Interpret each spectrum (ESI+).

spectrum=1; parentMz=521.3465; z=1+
	picco 71.0498 int. 142 [C4H7O+]
	picco 95.0860 int. 113 [C7H11+]
	picco 107.0858 int. 134 [C8H11+]
	picco 109.1014 int. 152 [C8H13+]
	picco 125.0961 int. 552 [C8H13O+]
	picco 127.1117 int. 179 [C8H15O+]
	picco 135.0802 int. 123 [C9H11O+]
	picco 137.0597 int. 206 [C8H9O2+]
	picco 143.1065 int. 191 [C8H15O2+]
	picco 145.1009 int. 124 [C11H13+]
	picco 147.1167 int. 561 [C11H15+]
	picco 149.1321 int. 159 [C11H17+]
	picco 159.1165 int. 126 [C12H15+]
	picco 171.1169 int. 135 [C13H15+]
	picco 175.1113 int. 164 [C12H15O+]
	picco 187.1119 int. 172 [C13H15O+]
	picco 189.1271 int. 864 [C13H17O+]
	picco 209.1534 int. 166 [C13H21O2+]
	picco 265.1949 int. 202 [C20H25+]
	picco 283.2052 int. 141 [C20H27O+]
	picco 307.2056 int. 162
	picco 321.2209 int. 120
	picco 323.1999 int. 118
	picco 325.2162 int. 231
	picco 339.2310 int. 203
	picco 353.2475 int. 242
	picco 363.2303 int. 147
	picco 381.2419 int. 325
	picco 389.2830 int. 189 [C28H37O+]
	picco 399.2518 int. 293
	picco 407.2941 int. 507 [C28H39O2+]
	picco 425.3042 int. 156 [C28H41O3+ (C2H8O4 lost)]
	picco 431.2929 int. 126 [C30H39O2+ (H10O5 lost)]
	picco 449.3045 int. 583 [C30H41O3+ (H8O4 lost)]
	picco 467.3151 int. 1000 [C30H43O4+ (3 H2O lost)]
	picco 485.3249 int. 152 [C30H45O5+ (2 H2O lost)]
Result: Likely formula C30H48O7 ([M+H]+, ion C30H49O7+). (p = 0.83). Eluted at 308 s.

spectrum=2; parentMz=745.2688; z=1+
	picco 62.0082 int. 31
	picco 73.8749 int. 34
	picco 80.0823 int. 36
	picco 85.0289 int. 56 [C4H5O2+]
	picco 131.0488 int. 56 [C9H7O+]
	picco 137.0594 int. 124 [C8H9O2+]
	picco 151.0385 int. 364 [C8H7O3+]
	picco 153.0545 int. 907 [C8H9O3+]
	picco 161.0594 int. 54 [C10H9O2+]
	picco 163.0749 int. 50 [C10H11O2+]
	picco 167.0705 int. 269 [C9H11O3+]
	picco 175.0752 int. 72 [C11H11O2+]
	picco 179.0701 int. 48 [C10H11O3+]
	picco 187.0756 int. 53 [C12H11O2+]
	picco 191.0692 int. 39
	picco 195.0649 int. 45 [C10H11O4+]
	picco 233.0794 int. 54
	picco 247.0966 int. 70 [C14H15O4+]
	picco 251.1044 int. 38
	picco 279.0986 int. 37
	picco 297.1125 int. 61 [C18H17O4+]
	picco 307.0966 int. 193 [C19H15O4+]
	picco 309.1143 int. 47
	picco 311.1283 int. 51 [C19H19O4+]
	picco 319.0965 int. 112 [C20H15O4+]
	picco 321.1134 int. 46 [C20H17O4+]
	picco 323.1284 int. 50 [C20H19O4+]
	picco 325.1068 int. 535 [C19H17O5+]
	picco 337.1068 int. 414 [C20H17O5+]
	picco 339.1223 int. 680 [C20H19O5+]
	picco 341.1396 int. 89 [C20H21O5+]
	picco 351.1220 int. 295 [C21H19O5+]
	picco 357.1325 int. 1000 [C20H21O6+]
	picco 369.1324 int. 671 [C21H21O6+]
	picco 370.1436 int. 48
	picco 387.1430 int. 129 [C21H23O7+]
Result: Best ion formula, uncertain: C37H45O16+. (p = 0.78). Eluted at 308 s.

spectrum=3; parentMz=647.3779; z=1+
	picco 69.0705 int. 130 [C5H9+]
	picco 107.0857 int. 155 [C8H11+]
	picco 109.1013 int. 416 [C8H13+]
	picco 121.1014 int. 71 [C9H13+]
	picco 123.0805 int. 56 [C8H11O+]
	picco 123.1169 int. 57 [C9H15+]
	picco 125.0961 int. 310 [C8H13O+]
	picco 127.1117 int. 577 [C8H15O+]
	picco 135.0803 int. 236 [C9H11O+]
	picco 147.1166 int. 56 [C11H15+]
	picco 149.0961 int. 68 [C10H13O+]
	picco 151.1116 int. 155 [C10H15O+]
	picco 159.1167 int. 125 [C12H15+]
	picco 161.1322 int. 126 [C12H17+]
	picco 175.1114 int. 78 [C12H15O+]
	picco 187.1114 int. 254 [C13H15O+]
	picco 189.1271 int. 136 [C13H17O+]
	picco 215.1789 int. 59 [C16H23+]
	picco 295.2044 int. 76 [C21H27O+]
	picco 301.2155 int. 78 [C20H29O2+]
	picco 305.1894 int. 65 [C22H25O+]
	picco 323.2001 int. 304 [C22H27O2+]
	picco 341.2101 int. 99 [C22H29O3+]
	picco 353.2465 int. 53 [C24H33O2+]
	picco 393.2411 int. 61 [C26H33O3+]
	picco 431.2936 int. 66
	picco 449.3042 int. 357 [C30H41O3+]
	picco 467.3147 int. 206 [C30H43O4+]
	picco 485.2528 int. 89 [C28H37O7+]
	picco 485.3254 int. 51 [C30H45O5+]
	picco 491.3176 int. 57
	picco 503.2628 int. 214 [C28H39O8+]
	picco 593.3472 int. 56 [C36H49O7+ (3 H2O lost)]
	picco 611.3568 int. 76 [C36H51O8+ (2 H2O lost)]
	picco 629.3673 int. 451 [C36H53O9+ (H2O lost)]
	picco 647.3777 int. 1000 [precursor]
Result: Likely formula C36H54O10 ([M+H]+, ion C36H55O10+). Class: Steroids and steroid derivatives. (p = 0.85). Eluted at 310 s.

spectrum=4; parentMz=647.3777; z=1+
	picco 69.0705 int. 182 [C5H9+]
	picco 95.0858 int. 55 [C7H11+]
	picco 107.0860 int. 124 [C8H11+]
	picco 109.1014 int. 436 [C8H13+]
	picco 121.1013 int. 59 [C9H13+]
	picco 125.0961 int. 312 [C8H13O+]
	picco 127.0389 int. 50 [C6H7O3+]
	picco 127.1118 int. 584 [C8H15O+]
	picco 135.0803 int. 217 [C9H11O+]
	picco 149.0959 int. 53 [C10H13O+]
	picco 151.1117 int. 134 [C10H15O+]
	picco 159.1165 int. 112 [C12H15+]
	picco 161.1324 int. 132 [C12H17+]
	picco 175.1110 int. 69 [C12H15O+]
	picco 187.1116 int. 270 [C13H15O+]
	picco 189.1273 int. 125 [C13H17O+]
	picco 205.1579 int. 55 [C14H21O+]
	picco 215.1796 int. 65 [C16H23+]
	picco 265.1584 int. 51 [C19H21O+]
	picco 283.1691 int. 53 [C19H23O2+]
	picco 295.2060 int. 90 [C21H27O+]
	picco 301.2138 int. 66
	picco 305.1902 int. 67 [C22H25O+]
	picco 323.2004 int. 280 [C22H27O2+]
	picco 341.2108 int. 106 [C22H29O3+]
	picco 353.2479 int. 56 [C24H33O2+]
	picco 431.2948 int. 69
	picco 449.3048 int. 323 [C30H41O3+]
	picco 467.3137 int. 167 [C30H43O4+]
	picco 485.2511 int. 63
	picco 503.2630 int. 181 [C28H39O8+]
	picco 545.3247 int. 50 [C35H45O5+]
	picco 593.3471 int. 57 [C36H49O7+ (3 H2O lost)]
	picco 611.3574 int. 90 [C36H51O8+ (2 H2O lost)]
	picco 629.3673 int. 443 [C36H53O9+ (H2O lost)]
	picco 647.3781 int. 1000 [precursor]
Result: Likely formula C36H54O10 ([M+H]+, ion C36H55O10+). Class: Steroids and steroid derivatives. (p = 0.85). Eluted at 311 s.

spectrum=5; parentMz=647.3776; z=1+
	picco 69.0706 int. 132 [C5H9+]
	picco 95.0856 int. 44 [C7H11+]
	picco 107.0857 int. 126 [C8H11+]
	picco 109.1014 int. 437 [C8H13+]
	picco 121.1010 int. 69 [C9H13+]
	picco 123.0803 int. 72 [C8H11O+]
	picco 123.1165 int. 50 [C9H15+]
	picco 125.0960 int. 276 [C8H13O+]
	picco 127.1117 int. 575 [C8H15O+]
	picco 135.0804 int. 200 [C9H11O+]
	picco 147.1165 int. 47 [C11H15+]
	picco 149.0959 int. 69 [C10H13O+]
	picco 151.1114 int. 172 [C10H15O+]
	picco 159.1170 int. 94 [C12H15+]
	picco 161.1322 int. 130 [C12H17+]
	picco 171.1164 int. 52 [C13H15+]
	picco 175.1115 int. 64 [C12H15O+]
	picco 187.1115 int. 205 [C13H15O+]
	picco 189.1270 int. 134 [C13H17O+]
	picco 283.1685 int. 47 [C19H23O2+]
	picco 295.2051 int. 73 [C21H27O+]
	picco 301.2151 int. 65 [C20H29O2+]
	picco 305.1892 int. 63 [C22H25O+]
	picco 323.1998 int. 258 [C22H27O2+]
	picco 341.2111 int. 100 [C22H29O3+]
	picco 353.2468 int. 48 [C24H33O2+]
	picco 393.2415 int. 52 [C26H33O3+]
	picco 431.2925 int. 76
	picco 449.3041 int. 365 [C30H41O3+]
	picco 467.3150 int. 236 [C30H43O4+]
	picco 485.3256 int. 79 [C30H45O5+]
	picco 491.3136 int. 70
	picco 503.2632 int. 203 [C28H39O8+]
	picco 611.3556 int. 93 [C36H51O8+ (2 H2O lost)]
	picco 629.3672 int. 465 [C36H53O9+ (H2O lost)]
	picco 647.3770 int. 1000 [precursor]
Result: Likely formula C36H54O10 ([M+H]+, ion C36H55O10+). Class: Steroids and steroid derivatives. (p = 0.85). Eluted at 312 s.

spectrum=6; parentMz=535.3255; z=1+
	picco 85.0652 int. 221 [C5H9O+]
	picco 103.0756 int. 669 [C5H11O2+]
	picco 107.0858 int. 90 [C8H11+]
	picco 121.1012 int. 87 [C9H13+]
	picco 135.0806 int. 76 [C9H11O+]
	picco 135.1167 int. 166 [C10H15+]
	picco 145.1011 int. 91 [C11H13+]
	picco 147.1167 int. 394 [C11H15+]
	picco 149.0961 int. 82 [C10H13O+]
	picco 153.0910 int. 93 [C9H13O2+]
	picco 159.1166 int. 86 [C12H15+]
	picco 163.1113 int. 85 [C11H15O+]
	picco 171.1164 int. 85 [C13H15+]
	picco 175.1118 int. 119 [C12H15O+]
	picco 187.1116 int. 150 [C13H15O+]
	picco 189.1271 int. 566 [C13H17O+]
	picco 263.1791 int. 226 [C20H23+]
	picco 281.1896 int. 131 [C20H25O+]
	picco 305.1901 int. 149
	picco 309.2209 int. 168 [C22H29O+]
	picco 319.2051 int. 75
	picco 323.1998 int. 237
	picco 323.2369 int. 106 [C23H31O+]
	picco 337.2157 int. 562
	picco 341.2105 int. 142 [C22H29O3+]
	picco 351.2315 int. 267
	picco 355.2261 int. 516 [C23H31O3+]
	picco 369.2421 int. 257 [C24H33O3+]
	picco 379.2263 int. 281
	picco 397.2367 int. 469
	picco 415.2470 int. 302 [C25H35O5+]
	picco 421.2735 int. 143 [C28H37O3+]
	picco 439.2845 int. 104 [C28H39O4+ (C2H8O4 lost)]
	picco 481.2936 int. 153 [C30H41O5+ (3 H2O lost)]
	picco 499.3048 int. 280 [C30H43O6+ (2 H2O lost)]
	picco 517.3154 int. 1000 [C30H45O7+ (H2O lost)]
Result: Best ion formula, uncertain: C30H47O8+. (p = 0.65). Eluted at 313 s.

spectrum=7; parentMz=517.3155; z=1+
	picco 85.0651 int. 41 [C5H9O+]
	picco 107.0860 int. 57 [C8H11+]
	picco 121.1015 int. 49 [C9H13+]
	picco 135.0804 int. 50 [C9H11O+]
	picco 135.1169 int. 90 [C10H15+]
	picco 137.1324 int. 42 [C10H17+]
	picco 145.1009 int. 45 [C11H13+]
	picco 147.1169 int. 117 [C11H15+]
	picco 149.0963 int. 42 [C10H13O+]
	picco 153.0906 int. 85 [C9H13O2+]
	picco 159.1167 int. 41 [C12H15+]
	picco 163.1117 int. 34 [C11H15O+]
	picco 165.1270 int. 39 [C11H17O+]
	picco 171.1169 int. 41 [C13H15+]
	picco 175.1112 int. 44 [C12H15O+]
	picco 181.1220 int. 48 [C11H17O2+]
	picco 187.1115 int. 83 [C13H15O+]
	picco 189.1272 int. 191 [C13H17O+]
	picco 263.1791 int. 62 [C20H23+]
	picco 281.1902 int. 48 [C20H25O+]
	picco 283.1687 int. 34 [C19H23O2+]
	picco 301.1798 int. 37 [C19H25O3+]
	picco 309.2213 int. 65 [C22H29O+]
	picco 323.1999 int. 87 [C22H27O2+]
	picco 323.2367 int. 35 [C23H31O+]
	picco 327.2340 int. 33
	picco 337.2158 int. 186 [C23H29O2+]
	picco 341.2125 int. 91 [C22H29O3+]
	picco 351.2316 int. 128 [C24H31O2+]
	picco 355.2237 int. 212
	picco 369.2421 int. 144 [C24H33O3+]
	picco 379.2264 int. 101
	picco 397.2372 int. 210 [C25H33O4+]
	picco 415.2472 int. 156 [C25H35O5+]
	picco 499.3036 int. 59 [C30H43O6+ (H2O lost)]
	picco 517.3141 int. 1000 [precursor]
Result: Best ion formula, uncertain: C30H45O7+. Possibly formed in the source. (p = 0.88). Eluted at 316 s.

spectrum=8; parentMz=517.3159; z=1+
	picco 85.0654 int. 53 [C5H9O+]
	picco 103.0756 int. 54 [C5H11O2+]
	picco 107.0857 int. 51 [C8H11+]
	picco 121.1011 int. 76 [C9H13+]
	picco 133.0290 int. 49 [C8H5O2+]
	picco 135.1165 int. 91 [C10H15+]
	picco 145.1008 int. 48 [C11H13+]
	picco 147.1168 int. 130 [C11H15+]
	picco 149.0962 int. 47 [C10H13O+]
	picco 153.0912 int. 88 [C9H13O2+]
	picco 159.1167 int. 52 [C12H15+]
	picco 163.1116 int. 44 [C11H15O+]
	picco 165.1272 int. 45 [C11H17O+]
	picco 175.1117 int. 58 [C12H15O+]
	picco 187.1114 int. 81 [C13H15O+]
	picco 189.1272 int. 226 [C13H17O+]
	picco 249.1492 int. 42 [C15H21O3+]
	picco 263.1794 int. 67 [C20H23+]
	picco 301.1808 int. 54 [C19H25O3+]
	picco 305.1899 int. 42
	picco 309.2213 int. 62 [C22H29O+]
	picco 323.2009 int. 73 [C22H27O2+]
	picco 323.2383 int. 50 [C23H31O+]
	picco 327.2306 int. 50 [C22H31O2+]
	picco 337.2159 int. 239 [C23H29O2+]
	picco 341.2110 int. 80 [C22H29O3+]
	picco 351.2314 int. 123 [C24H31O2+]
	picco 355.2239 int. 229
	picco 367.1174 int. 51
	picco 369.2428 int. 127 [C24H33O3+]
	picco 379.2241 int. 95
	picco 387.2512 int. 41
	picco 397.2370 int. 237 [C25H33O4+]
	picco 415.2473 int. 174 [C25H35O5+]
	picco 499.3055 int. 86 [C30H43O6+ (H2O lost)]
	picco 517.3144 int. 1000 [precursor]
Result: Best ion formula, uncertain: C30H45O7+. Possibly formed in the source. (p = 0.88). Eluted at 317 s.

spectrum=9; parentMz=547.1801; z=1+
	picco 69.0340 int. 31
	picco 85.0287 int. 50 [C4H5O2+]
	picco 159.0800 int. 48 [C11H11O+]
	picco 181.0494 int. 28
	picco 266.0929 int. 55
	picco 267.0999 int. 69
	picco 276.0781 int. 42
	picco 279.1009 int. 31
	picco 281.1162 int. 30
	picco 291.1000 int. 54
	picco 294.0882 int. 303 [C18H14O4+•]
	picco 295.0959 int. 40 [C18H15O4+]
	picco 297.1114 int. 31
	picco 307.0959 int. 67 [C19H15O4+]
	picco 308.1040 int. 35
	picco 309.1115 int. 92 [C19H17O4+]
	picco 311.1269 int. 49 [C19H19O4+]
	picco 319.0959 int. 62 [C20H15O4+]
	picco 323.0896 int. 94
	picco 325.1066 int. 147 [C19H17O5+]
	picco 326.1146 int. 143 [C19H18O5+•]
	picco 329.1377 int. 61 [C19H21O5+]
	picco 335.0919 int. 28
	picco 337.1068 int. 271 [C20H17O5+]
	picco 338.1146 int. 89
	picco 339.1230 int. 49 [C20H19O5+]
	picco 341.1377 int. 958 [C20H21O5+]
	picco 353.1019 int. 85 [C20H17O6+]
	picco 354.1075 int. 31
	picco 355.1153 int. 53
	picco 357.1322 int. 104 [C20H21O6+]
	picco 367.1164 int. 142 [C21H19O6+]
	picco 369.1326 int. 743 [C21H21O6+]
	picco 371.1132 int. 32
	picco 385.1266 int. 124 [C21H21O7+]
	picco 547.1805 int. 1000 [precursor]
Result: Best ion formula, uncertain: C27H31O12+. (p = 0.78). Eluted at 318 s.

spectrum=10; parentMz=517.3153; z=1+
	picco 85.0653 int. 47 [C5H9O+]
	picco 103.0753 int. 46 [C5H11O2+]
	picco 107.0859 int. 63 [C8H11+]
	picco 121.1017 int. 46 [C9H13+]
	picco 135.0804 int. 50 [C9H11O+]
	picco 135.1169 int. 100 [C10H15+]
	picco 147.1167 int. 122 [C11H15+]
	picco 149.0958 int. 55 [C10H13O+]
	picco 153.0908 int. 77 [C9H13O2+]
	picco 159.1168 int. 42 [C12H15+]
	picco 161.1321 int. 44 [C12H17+]
	picco 175.1115 int. 78 [C12H15O+]
	picco 181.1221 int. 46 [C11H17O2+]
	picco 187.1118 int. 85 [C13H15O+]
	picco 189.1270 int. 208 [C13H17O+]
	picco 263.1787 int. 68 [C20H23+]
	picco 281.1894 int. 40 [C20H25O+]
	picco 283.1683 int. 51 [C19H23O2+]
	picco 295.2031 int. 46
	picco 305.1894 int. 61
	picco 309.2207 int. 68 [C22H29O+]
	picco 323.1997 int. 66 [C22H27O2+]
	picco 323.2365 int. 63 [C23H31O+]
	picco 337.2154 int. 196 [C23H29O2+]
	picco 341.2093 int. 71
	picco 341.2461 int. 43 [C23H33O2+]
	picco 351.2308 int. 118 [C24H31O2+]
	picco 355.2259 int. 275 [C23H31O3+]
	picco 369.2416 int. 146 [C24H33O3+]
	picco 379.2253 int. 112
	picco 387.2523 int. 44 [C24H35O4+]
	picco 397.2359 int. 216 [C25H33O4+]
	picco 415.2469 int. 196 [C25H35O5+]
	picco 469.2952 int. 44 [C29H41O5+ (CH4O2 lost)]
	picco 499.3066 int. 60 [C30H43O6+ (H2O lost)]
	picco 517.3155 int. 1000 [precursor]
Result: Best ion formula, uncertain: C30H45O7+. (p = 0.88). Eluted at 321 s.

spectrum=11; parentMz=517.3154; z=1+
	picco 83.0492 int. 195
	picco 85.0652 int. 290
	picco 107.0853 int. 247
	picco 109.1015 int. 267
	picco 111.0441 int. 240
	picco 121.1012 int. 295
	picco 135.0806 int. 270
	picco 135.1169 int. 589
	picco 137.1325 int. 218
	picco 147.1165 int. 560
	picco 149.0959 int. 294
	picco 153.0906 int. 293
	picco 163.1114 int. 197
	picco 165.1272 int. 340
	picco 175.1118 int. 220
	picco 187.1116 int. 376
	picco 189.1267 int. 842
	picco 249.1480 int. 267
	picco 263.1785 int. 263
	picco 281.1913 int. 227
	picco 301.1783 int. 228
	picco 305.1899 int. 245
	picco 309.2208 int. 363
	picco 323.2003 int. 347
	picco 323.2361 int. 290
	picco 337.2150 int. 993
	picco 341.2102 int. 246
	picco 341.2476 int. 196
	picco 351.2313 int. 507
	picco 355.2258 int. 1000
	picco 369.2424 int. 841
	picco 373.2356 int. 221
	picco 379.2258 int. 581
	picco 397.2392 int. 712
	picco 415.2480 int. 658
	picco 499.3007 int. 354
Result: Candidate ion formulas, none certain: C30H45O7+ (score 0.85, explains 90%). Top candidate: [M+H]+ of C30H44O7. Under C30H45O7+: fragments: 415.2480 C25H35O5+, 397.2392 C25H33O4+, 369.2424 C24H33O3+, 355.2258 C23H31O3+, 351.2313 C24H31O2+, 341.2476 C23H33O2+, 341.2102 C22H29O3+, 337.2150 C23H29O2+, 323.2361 C23H31O+, 323.2003 C22H27O2+, 309.2208 C22H29O+, 281.1913 C20H25O+, 263.1785 C20H23+, 249.1480 C15H21O3+, 189.1267 C13H17O+, 187.1116 C13H15O+, 175.1118 C12H15O+, 165.1272 C11H17O+, 163.1114 C11H15O+, 153.0906 C9H13O2+, 149.0959 C10H13O+, 147.1165 C11H15+, 137.1325 C10H17+, 135.1169 C10H15+, 135.0806 C9H11O+, 121.1012 C9H13+, 111.0441 C6H7O2+, 109.1015 C8H13+, 107.0853 C8H11+, 85.0652 C5H9O+, 83.0492 C5H7O+. Eluted at 322 s.

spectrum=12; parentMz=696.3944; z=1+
	picco 83.0496 int. 76 [C5H7O+]
	picco 95.0496 int. 153 [C6H7O+]
	picco 111.0806 int. 381 [C7H11O+]
	picco 123.0806 int. 69 [C8H11O+]
	picco 139.0753 int. 243 [C8H11O2+]
	picco 145.1009 int. 91 [C11H13+]
	picco 147.1167 int. 101 [C11H15+]
	picco 149.0958 int. 113 [C10H13O+]
	picco 161.1319 int. 68 [C12H17+]
	picco 165.0906 int. 135 [C10H13O2+]
	picco 171.1166 int. 69 [C13H15+]
	picco 175.1116 int. 148 [C12H15O+]
	picco 187.1119 int. 74 [C13H15O+]
	picco 189.1272 int. 411 [C13H17O+]
	picco 199.1486 int. 111 [C15H19+]
	picco 215.1427 int. 129 [C15H19O+]
	picco 231.1382 int. 71 [C15H19O2+]
	picco 241.1582 int. 254 [C17H21O+]
	picco 259.1697 int. 85 [C17H23O2+]
	picco 281.1893 int. 82 [C20H25O+]
	picco 297.1851 int. 74 [C20H25O2+]
	picco 325.2156 int. 100 [C22H29O2+]
	picco 327.1953 int. 75 [C21H27O3+]
	picco 341.2099 int. 74 [C22H29O3+]
	picco 369.2045 int. 152 [C23H29O4+]
	picco 385.2452 int. 68 [C17H37O9+]
	picco 387.2157 int. 208 [C23H31O5+]
	picco 403.2629 int. 146
	picco 421.2739 int. 205
	picco 439.2837 int. 132 [C28H39O4+]
	picco 445.2733 int. 177
	picco 455.2778 int. 80 [C28H39O5+]
	picco 457.2945 int. 127 [C28H41O5+]
	picco 463.2836 int. 516
	picco 481.2945 int. 1000
	picco 499.3048 int. 888 [C30H43O6+]
Result: Ion formula C36H58NO12+; adduct and structure open. Class: Steroids and steroid derivatives. (p = 1.00). Eluted at 324 s.

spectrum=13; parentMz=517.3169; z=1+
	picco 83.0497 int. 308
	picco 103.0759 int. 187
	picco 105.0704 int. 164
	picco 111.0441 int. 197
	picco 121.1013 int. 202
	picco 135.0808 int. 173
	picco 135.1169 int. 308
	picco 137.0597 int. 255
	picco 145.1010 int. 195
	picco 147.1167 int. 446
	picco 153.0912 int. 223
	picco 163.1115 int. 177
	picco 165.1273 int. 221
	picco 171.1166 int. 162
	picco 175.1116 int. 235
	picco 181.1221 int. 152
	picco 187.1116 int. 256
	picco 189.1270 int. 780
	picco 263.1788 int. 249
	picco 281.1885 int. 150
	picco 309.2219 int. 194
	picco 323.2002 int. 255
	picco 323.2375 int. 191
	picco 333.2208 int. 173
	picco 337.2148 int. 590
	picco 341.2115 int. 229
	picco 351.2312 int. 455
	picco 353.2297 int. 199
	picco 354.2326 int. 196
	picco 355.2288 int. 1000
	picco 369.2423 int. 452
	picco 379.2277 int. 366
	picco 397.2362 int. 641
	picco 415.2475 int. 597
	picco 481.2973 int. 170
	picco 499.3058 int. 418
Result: Candidate ion formulas, none certain: C30H45O7+ (score 0.86, explains 95%); C31H41N4O3+ (score 0.11, explains 100%). Top candidate: [M+H]+ of C30H44O7. Under C30H45O7+: peaks explained: 499.3058 C30H43O6+, 481.2973 C30H41O5+, 415.2475 C25H35O5+, 397.2362 C25H33O4+, 369.2423 C24H33O3+, 355.2288 C23H31O3+, 351.2312 C24H31O2+, 341.2115 C22H29O3+, 337.2148 C23H29O2+, 323.2375 C23H31O+, 323.2002 C22H27O2+, 309.2219 C22H29O+, 263.1788 C20H23+, 189.1270 C13H17O+, 187.1116 C13H15O+, 181.1221 C11H17O2+, 175.1116 C12H15O+, 171.1166 C13H15+, 165.1273 C11H17O+, 163.1115 C11H15O+, 153.0912 C9H13O2+, 147.1167 C11H15+, 145.1010 C11H13+, 137.0597 C8H9O2+, 135.1169 C10H15+, 135.0808 C9H11O+, 121.1013 C9H13+, 111.0441 C6H7O2+, 105.0704 C8H9+, 103.0759 C5H11O2+, 83.0497 C5H7O+. Losses from the precursor: H2O to 499.3058, 2 H2O to 481.2973. Eluted at 325 s.

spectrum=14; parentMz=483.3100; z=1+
	picco 69.0704 int. 48 [C5H9+]
	picco 95.0858 int. 28 [C7H11+]
	picco 107.0857 int. 52 [C8H11+]
	picco 109.1011 int. 28 [C8H13+]
	picco 121.1014 int. 44 [C9H13+]
	picco 123.0804 int. 256 [C8H11O+]
	picco 125.0959 int. 31 [C8H13O+]
	picco 135.0804 int. 41 [C9H11O+]
	picco 145.1008 int. 47 [C11H13+]
	picco 147.1165 int. 87 [C11H15+]
	picco 149.0959 int. 388 [C10H13O+]
	picco 159.1165 int. 59 [C12H15+]
	picco 161.1320 int. 36 [C12H17+]
	picco 163.1115 int. 72 [C11H15O+]
	picco 171.1170 int. 47 [C13H15+]
	picco 175.1115 int. 34 [C12H15O+]
	picco 177.0542 int. 32 [C10H9O3+]
	picco 187.1117 int. 32 [C13H15O+]
	picco 189.1273 int. 177 [C13H17O+]
	picco 206.0809 int. 482
	picco 207.0843 int. 334
	picco 213.1632 int. 30 [C16H21+]
	picco 215.1787 int. 51 [C16H23+]
	picco 217.1586 int. 28 [C15H21O+]
	picco 231.1742 int. 61 [C16H23O+]
	picco 255.1730 int. 28
	picco 281.1902 int. 27 [C20H25O+]
	picco 299.2004 int. 42 [C20H27O2+]
	picco 301.1790 int. 29 [C19H25O3+]
	picco 337.1065 int. 36
	picco 387.2678 int. 44 [C28H35O+ (C2H8O4 lost)]
	picco 405.2780 int. 60 [C28H37O2+ (C2H6O3 lost)]
	picco 423.2864 int. 57
	picco 447.2894 int. 71 [C30H39O3+ (2 H2O lost)]
	picco 465.2995 int. 341 [C30H41O4+ (H2O lost)]
	picco 483.3096 int. 1000 [precursor]
Result: Ion formula C30H43O5+; adduct and structure open. This scan alone may not settle the call. (p = 0.97). Eluted at 326 s.

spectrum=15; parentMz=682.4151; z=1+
	picco 69.0705 int. 118 [C5H9+]
	picco 107.0856 int. 100 [C8H11+]
	picco 109.1014 int. 149 [C8H13+]
	picco 125.0961 int. 175 [C8H13O+]
	picco 127.1116 int. 158 [C8H15O+]
	picco 135.0804 int. 124 [C9H11O+]
	picco 145.1010 int. 56 [C11H13+]
	picco 147.1165 int. 194 [C11H15+]
	picco 149.1323 int. 62 [C11H17+]
	picco 151.1115 int. 82 [C10H15O+]
	picco 171.1164 int. 96 [C13H15+]
	picco 175.1113 int. 81 [C12H15O+]
	picco 187.1113 int. 77 [C13H15O+]
	picco 189.1271 int. 265 [C13H17O+]
	picco 203.1429 int. 60 [C14H19O+]
	picco 215.1431 int. 61 [C15H19O+]
	picco 231.1378 int. 59 [C15H19O2+]
	picco 263.1795 int. 178 [C20H23+]
	picco 281.1898 int. 116 [C20H25O+]
	picco 305.1904 int. 92 [C22H25O+]
	picco 323.2012 int. 101 [C22H27O2+]
	picco 335.2369 int. 68 [C24H31O+]
	picco 339.2318 int. 63 [C23H31O2+]
	picco 341.2104 int. 118 [C22H29O3+]
	picco 353.2465 int. 141 [C24H33O2+]
	picco 381.2424 int. 109
	picco 389.2838 int. 198
	picco 399.2525 int. 188 [C25H35O4+]
	picco 407.2941 int. 223
	picco 425.3051 int. 97 [C28H41O3+]
	picco 431.2937 int. 142
	picco 441.3000 int. 71 [C28H41O4+]
	picco 443.3156 int. 96 [C28H43O4+]
	picco 449.3039 int. 389
	picco 467.3152 int. 1000
	picco 485.3255 int. 938 [C30H45O5+]
Result: Likely formula C36H56O11 ([M+NH4]+, ion C36H60NO11+). Class: Steroids and steroid derivatives. (p = 0.99). Eluted at 328 s.

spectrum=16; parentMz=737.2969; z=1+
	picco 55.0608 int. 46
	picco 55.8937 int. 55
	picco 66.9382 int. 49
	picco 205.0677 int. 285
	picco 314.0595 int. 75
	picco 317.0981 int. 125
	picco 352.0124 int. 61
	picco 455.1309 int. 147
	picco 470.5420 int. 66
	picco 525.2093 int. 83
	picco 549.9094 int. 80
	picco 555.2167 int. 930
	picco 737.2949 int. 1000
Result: Candidate ion formulas, none certain: C41H46NaO11+ (score 0.09, explains 72%). Eluted at 328 s.

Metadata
Species: Veronicastrum virginicum
MS platform: Orbitrap Fusion
Sample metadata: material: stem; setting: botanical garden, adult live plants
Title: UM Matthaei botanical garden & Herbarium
